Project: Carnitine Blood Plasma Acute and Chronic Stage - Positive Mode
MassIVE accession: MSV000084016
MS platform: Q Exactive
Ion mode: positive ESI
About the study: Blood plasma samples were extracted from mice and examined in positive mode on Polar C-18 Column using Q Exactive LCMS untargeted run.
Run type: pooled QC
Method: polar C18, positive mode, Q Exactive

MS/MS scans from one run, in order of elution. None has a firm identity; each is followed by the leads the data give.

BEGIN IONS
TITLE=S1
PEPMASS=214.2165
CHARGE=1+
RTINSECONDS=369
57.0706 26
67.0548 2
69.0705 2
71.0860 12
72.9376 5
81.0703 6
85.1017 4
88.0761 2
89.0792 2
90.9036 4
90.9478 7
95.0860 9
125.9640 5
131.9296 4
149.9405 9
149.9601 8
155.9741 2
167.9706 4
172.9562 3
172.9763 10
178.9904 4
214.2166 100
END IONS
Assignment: Fragment formulas: 95.0860 C7H11+, 81.0703 C6H9+, 71.0860 C5H11+, 57.0706 C4H9+. Ion formula C13H28NO+; adduct and structure open.

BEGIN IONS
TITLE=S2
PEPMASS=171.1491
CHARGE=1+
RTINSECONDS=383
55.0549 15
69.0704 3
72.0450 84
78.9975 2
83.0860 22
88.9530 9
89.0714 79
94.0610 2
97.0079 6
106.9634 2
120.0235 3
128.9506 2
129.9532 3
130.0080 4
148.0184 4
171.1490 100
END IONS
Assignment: Assigned ions: 89.0714 C3H9N2O+, 72.0450 C3H6NO+. [M+H]+ of C9H18N2O; a weak lead is 3-Cyclohexyl-1,1-dimethylurea, CN(C)C(=O)NC1CCCCC1 or something close to it. Estimated probability 0.50.
Structure candidates for C9H18N2O [M+H]+, most likely first: 3-Cyclohexyl-1,1-dimethylurea, CN(C)C(=O)NC1CCCCC1 0.29 | none of these 0.71

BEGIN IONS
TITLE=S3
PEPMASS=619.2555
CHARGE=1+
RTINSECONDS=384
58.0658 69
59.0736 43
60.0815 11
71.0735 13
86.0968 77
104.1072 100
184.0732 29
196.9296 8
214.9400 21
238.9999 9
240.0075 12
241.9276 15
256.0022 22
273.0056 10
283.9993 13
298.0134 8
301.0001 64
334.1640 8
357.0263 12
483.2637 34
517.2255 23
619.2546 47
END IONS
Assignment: Small ions: 104.1072 C5H14NO+, 86.0968 C5H12N+, 60.0815 C3H10N+, 58.0658 C3H8N+. Commonly read as 104.1072 (choline), though other structures fit. No confident formula. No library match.

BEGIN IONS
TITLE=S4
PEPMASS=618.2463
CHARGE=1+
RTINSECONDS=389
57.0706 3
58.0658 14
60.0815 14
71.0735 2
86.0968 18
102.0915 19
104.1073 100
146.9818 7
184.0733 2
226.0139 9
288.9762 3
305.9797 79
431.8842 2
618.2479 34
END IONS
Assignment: Small ions: 104.1073 C5H14NO+, 102.0915 C5H12NO+, 86.0968 C5H12N+, 60.0815 C3H10N+, 58.0658 C3H8N+. Commonly read as 104.1073 (choline), though other structures fit. No confident formula. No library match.

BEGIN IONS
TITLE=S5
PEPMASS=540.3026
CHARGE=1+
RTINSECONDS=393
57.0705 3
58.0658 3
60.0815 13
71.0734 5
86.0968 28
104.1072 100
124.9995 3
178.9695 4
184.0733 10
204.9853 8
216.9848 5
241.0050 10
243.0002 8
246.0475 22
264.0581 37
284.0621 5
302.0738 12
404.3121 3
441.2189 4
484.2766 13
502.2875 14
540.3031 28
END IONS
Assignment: Small ions: 104.1072 C5H14NO+, 86.0968 C5H12N+, 60.0815 C3H10N+. Commonly read as 104.1072 (choline), though other structures fit. No confident formula. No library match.

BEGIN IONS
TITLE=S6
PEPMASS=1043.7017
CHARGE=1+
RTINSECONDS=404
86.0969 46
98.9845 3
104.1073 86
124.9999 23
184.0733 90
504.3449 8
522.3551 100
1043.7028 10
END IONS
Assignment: Main product ions: 184.0733 C5H15NO4P+, 104.1073 C5H14NO+, 86.0969 C5H12N+. Ion formula C52H105N2O14P2+; adduct and structure open. Class: Glycerophospholipids. Estimated probability 0.99.

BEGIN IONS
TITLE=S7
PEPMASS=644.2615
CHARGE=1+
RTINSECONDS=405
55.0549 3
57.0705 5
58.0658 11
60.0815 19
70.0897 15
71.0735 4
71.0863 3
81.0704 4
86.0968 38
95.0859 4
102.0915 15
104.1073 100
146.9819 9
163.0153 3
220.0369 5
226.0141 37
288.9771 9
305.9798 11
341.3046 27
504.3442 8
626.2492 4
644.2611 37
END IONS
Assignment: Small ions: 104.1073 C5H14NO+, 102.0915 C5H12NO+, 86.0968 C5H12N+, 60.0815 C3H10N+, 58.0658 C3H8N+. Commonly read as 104.1073 (choline), though other structures fit. No confident formula. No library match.

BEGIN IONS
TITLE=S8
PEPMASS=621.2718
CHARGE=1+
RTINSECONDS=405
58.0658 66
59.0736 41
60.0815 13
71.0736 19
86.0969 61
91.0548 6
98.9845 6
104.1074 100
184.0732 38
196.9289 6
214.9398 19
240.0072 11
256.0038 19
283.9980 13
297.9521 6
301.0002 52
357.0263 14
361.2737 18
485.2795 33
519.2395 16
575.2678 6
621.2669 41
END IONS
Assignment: Small ions: 104.1074 C5H14NO+, 91.0548 C7H7+, 86.0969 C5H12N+, 60.0815 C3H10N+, 58.0658 C3H8N+. Commonly read as 104.1074 (choline), though other structures fit. No confident formula. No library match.

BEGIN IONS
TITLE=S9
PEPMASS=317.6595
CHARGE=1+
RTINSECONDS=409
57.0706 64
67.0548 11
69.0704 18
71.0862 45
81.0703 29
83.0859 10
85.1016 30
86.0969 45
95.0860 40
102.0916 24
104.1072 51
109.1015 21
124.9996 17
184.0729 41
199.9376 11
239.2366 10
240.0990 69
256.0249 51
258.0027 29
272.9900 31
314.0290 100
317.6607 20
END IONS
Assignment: Small ions: 104.1072 C5H14NO+, 95.0860 C7H11+, 86.0969 C5H12N+, 71.0862 C5H11+, 57.0706 C4H9+. Commonly read as 104.1072 (choline), though other structures fit. No confident formula. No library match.

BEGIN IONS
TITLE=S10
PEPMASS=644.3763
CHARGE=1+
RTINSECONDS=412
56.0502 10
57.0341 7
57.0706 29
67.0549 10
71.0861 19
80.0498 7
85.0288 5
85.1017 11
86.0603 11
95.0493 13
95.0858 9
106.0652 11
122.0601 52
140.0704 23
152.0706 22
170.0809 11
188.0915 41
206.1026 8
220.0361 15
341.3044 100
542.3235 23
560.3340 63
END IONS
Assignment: Fragment formulas: 560.3340 C28H51NO8P+, 341.3044 C21H41O3+, 188.0915 C8H14NO4+, 122.0601 C7H8NO+. Likely formula C29H58NO12P ([M+H]+, ion C29H59NO12P+). Class: Glycerophospholipids. Estimated probability 0.84.
Structure candidates for C29H58NO12P [M+H]+, most likely first: CCCCCCCCCCCCCCCCCC(=O)OCC(O)COP(=O)(O)OCCNCC1(O)OCC(O)C(O)C1O 0.30 | CCCCCCCCCCCCCCCCCC(=O)OC(CO)COP(=O)(O)OCCNCC1(O)OCC(O)C(O)C1O 0.19 | none of these 0.51

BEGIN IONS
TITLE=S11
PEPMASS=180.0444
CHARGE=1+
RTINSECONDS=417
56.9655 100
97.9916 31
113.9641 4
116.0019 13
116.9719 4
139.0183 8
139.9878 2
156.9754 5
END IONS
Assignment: Reads as calcium adduct ion (CaC6H10N3O+). Estimated probability 0.94.

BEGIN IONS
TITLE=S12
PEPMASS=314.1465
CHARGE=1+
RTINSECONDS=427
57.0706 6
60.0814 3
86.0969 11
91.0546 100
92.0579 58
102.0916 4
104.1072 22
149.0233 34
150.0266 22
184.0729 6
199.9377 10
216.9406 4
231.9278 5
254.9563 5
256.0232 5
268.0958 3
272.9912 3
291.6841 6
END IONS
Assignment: Small ions: 104.1072 C5H14NO+, 91.0546 C7H7+, 86.0969 C5H12N+, 57.0706 C4H9+. Commonly read as 104.1072 (choline), 91.0546 (benzyl or tropylium), though other structures fit. No confident formula. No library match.

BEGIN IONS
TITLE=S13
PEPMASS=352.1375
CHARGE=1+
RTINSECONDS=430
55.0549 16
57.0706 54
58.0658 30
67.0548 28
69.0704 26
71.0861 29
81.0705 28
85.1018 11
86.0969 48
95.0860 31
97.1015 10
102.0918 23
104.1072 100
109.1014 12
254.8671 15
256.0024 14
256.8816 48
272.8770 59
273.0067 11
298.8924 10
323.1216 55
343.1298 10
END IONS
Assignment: Small ions: 104.1072 C5H14NO+, 95.0860 C7H11+, 86.0969 C5H12N+, 58.0658 C3H8N+, 57.0706 C4H9+. Commonly read as 104.1072 (choline), though other structures fit. No confident formula. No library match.

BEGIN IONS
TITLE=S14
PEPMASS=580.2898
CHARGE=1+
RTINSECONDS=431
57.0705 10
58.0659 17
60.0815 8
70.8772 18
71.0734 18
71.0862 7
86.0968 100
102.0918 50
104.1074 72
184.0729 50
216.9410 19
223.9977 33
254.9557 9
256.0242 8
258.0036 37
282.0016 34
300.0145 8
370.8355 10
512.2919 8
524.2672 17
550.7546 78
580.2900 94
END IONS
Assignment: Small ions: 104.1074 C5H14NO+, 102.0918 C5H12NO+, 86.0968 C5H12N+, 58.0659 C3H8N+, 57.0705 C4H9+. Commonly read as 104.1074 (choline), though other structures fit. No confident formula. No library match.

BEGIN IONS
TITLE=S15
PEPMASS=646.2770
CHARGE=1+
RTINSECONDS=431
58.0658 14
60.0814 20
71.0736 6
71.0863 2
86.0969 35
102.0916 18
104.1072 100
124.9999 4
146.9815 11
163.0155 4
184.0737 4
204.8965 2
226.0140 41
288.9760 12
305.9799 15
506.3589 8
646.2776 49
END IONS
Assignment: Small ions: 104.1072 C5H14NO+, 102.0916 C5H12NO+, 86.0969 C5H12N+, 60.0814 C3H10N+, 58.0658 C3H8N+. Commonly read as 104.1072 (choline), though other structures fit. Formula candidates: C30H45N3NaO9S+, score 0.29. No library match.
